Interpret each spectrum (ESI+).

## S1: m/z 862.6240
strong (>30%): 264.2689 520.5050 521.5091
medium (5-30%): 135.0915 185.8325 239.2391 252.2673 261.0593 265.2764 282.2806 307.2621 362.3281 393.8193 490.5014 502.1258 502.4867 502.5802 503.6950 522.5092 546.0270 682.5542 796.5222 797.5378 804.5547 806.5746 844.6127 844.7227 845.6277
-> Likely the lipid Hex2Cer 34:1;O2 (C46H87NO13, [M+H]+). Observed at 10.3 min.
Peaks: 252.2673 C17H34N+ | 261.0593 C10H13O8+ | 264.2689 C18H34N+ | 282.2806 C18H36NO+ | 307.2621 C20H35O2+ | 362.3281 C20H44NO4+ | 490.5014 C33H64NO+ | 520.5050 C34H66NO2+ | 844.6127 C46H86NO12+

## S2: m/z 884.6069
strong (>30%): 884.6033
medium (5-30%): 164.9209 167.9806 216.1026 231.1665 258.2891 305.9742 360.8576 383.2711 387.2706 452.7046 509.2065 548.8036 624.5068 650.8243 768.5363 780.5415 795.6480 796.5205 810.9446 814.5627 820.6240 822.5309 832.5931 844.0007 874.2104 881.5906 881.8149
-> Ion formula C46H87NNaO13+; adduct and structure open. This ion alone may not settle the call. Observed at 10.4 min.

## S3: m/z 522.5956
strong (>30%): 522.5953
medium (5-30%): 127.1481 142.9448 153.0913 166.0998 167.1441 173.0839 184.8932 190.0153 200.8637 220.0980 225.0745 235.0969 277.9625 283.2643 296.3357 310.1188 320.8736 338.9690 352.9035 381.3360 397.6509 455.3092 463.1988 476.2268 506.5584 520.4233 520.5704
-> Tentative composition C36H76N+. Much of the strong signal is not assigned to this ion. Observed at 10.4 min.

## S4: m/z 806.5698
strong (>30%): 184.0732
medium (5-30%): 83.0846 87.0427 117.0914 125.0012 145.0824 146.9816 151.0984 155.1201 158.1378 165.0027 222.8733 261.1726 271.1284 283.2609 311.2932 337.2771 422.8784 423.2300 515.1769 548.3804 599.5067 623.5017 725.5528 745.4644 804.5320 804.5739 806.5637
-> Likely the lipid PC 38:6 (C46H80NO8P, [M+H]+). Observed at 10.5 min.
Peaks: 83.0846 C6H11+ | 117.0914 C6H13O2+ | 311.2932 C20H39O2+ | 599.5067 C39H67O4+ | 806.5637 precursor

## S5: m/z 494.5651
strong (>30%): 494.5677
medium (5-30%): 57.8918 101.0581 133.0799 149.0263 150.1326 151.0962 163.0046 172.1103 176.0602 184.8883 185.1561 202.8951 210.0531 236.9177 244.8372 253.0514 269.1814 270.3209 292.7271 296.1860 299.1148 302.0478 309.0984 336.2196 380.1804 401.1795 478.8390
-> Tentative composition C34H72N+. Observed at 10.7 min.

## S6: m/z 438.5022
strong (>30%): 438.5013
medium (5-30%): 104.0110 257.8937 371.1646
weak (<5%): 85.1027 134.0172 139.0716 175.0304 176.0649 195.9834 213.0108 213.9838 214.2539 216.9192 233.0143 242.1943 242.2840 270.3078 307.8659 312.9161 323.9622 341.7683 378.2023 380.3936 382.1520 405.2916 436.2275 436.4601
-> Tentative composition C30H64N+. This scan alone may not settle the call. Observed at 10.8 min.

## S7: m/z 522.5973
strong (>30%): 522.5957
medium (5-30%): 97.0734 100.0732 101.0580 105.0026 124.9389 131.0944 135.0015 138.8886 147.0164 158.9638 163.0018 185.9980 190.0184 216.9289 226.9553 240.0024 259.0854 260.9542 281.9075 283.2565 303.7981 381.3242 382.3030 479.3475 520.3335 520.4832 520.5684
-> Tentative composition C36H76N+. This scan alone may not settle the call. Much of the strong signal is not assigned to this ion. Observed at 11.2 min.

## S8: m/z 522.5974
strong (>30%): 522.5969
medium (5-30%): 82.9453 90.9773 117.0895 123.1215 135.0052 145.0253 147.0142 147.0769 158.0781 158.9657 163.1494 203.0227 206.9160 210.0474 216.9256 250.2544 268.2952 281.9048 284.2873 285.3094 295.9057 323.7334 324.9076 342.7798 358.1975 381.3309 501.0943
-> Tentative composition C36H76N+. Observed at 12.1 min.

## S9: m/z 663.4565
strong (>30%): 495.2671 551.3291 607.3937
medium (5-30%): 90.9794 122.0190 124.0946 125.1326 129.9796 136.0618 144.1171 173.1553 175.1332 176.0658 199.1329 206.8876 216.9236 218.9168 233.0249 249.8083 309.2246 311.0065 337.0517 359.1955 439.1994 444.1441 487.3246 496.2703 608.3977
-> Tentatively Tris(2,4-di-tert-butylphenyl)phosphate, CC(C)(C)c1ccc(OP(=O)(Oc2ccc(C(C)(C)C)cc2C(C)(C)C)Oc2ccc(C(C)(C)C)cc2C(C)(C)C)c(C(C)(C)C)c1 or a related isomer (C42H63O4P, [M+H]+). Observed at 12.5 min.

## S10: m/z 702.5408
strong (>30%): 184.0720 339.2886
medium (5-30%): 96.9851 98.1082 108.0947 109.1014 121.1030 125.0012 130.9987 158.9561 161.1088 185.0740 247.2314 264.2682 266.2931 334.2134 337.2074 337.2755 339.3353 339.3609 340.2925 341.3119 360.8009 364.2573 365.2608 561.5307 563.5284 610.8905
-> Tentative composition C39H77NO7P+. Class: Glycerophospholipids. Observed at 13.3 min.
Peaks: 109.1014 C8H13+ | 264.2682 C18H34N+ | 334.2134 C16H33NO4P+ | 337.2755 C21H37O3+ | 339.2886 C21H39O3+ | 339.3609 C23H47O+

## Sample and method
Species: Homo sapiens
Instrument: maXis
Method: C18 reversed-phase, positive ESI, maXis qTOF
Material: sputum
Project: Cross Sectional CF Sputum Samples
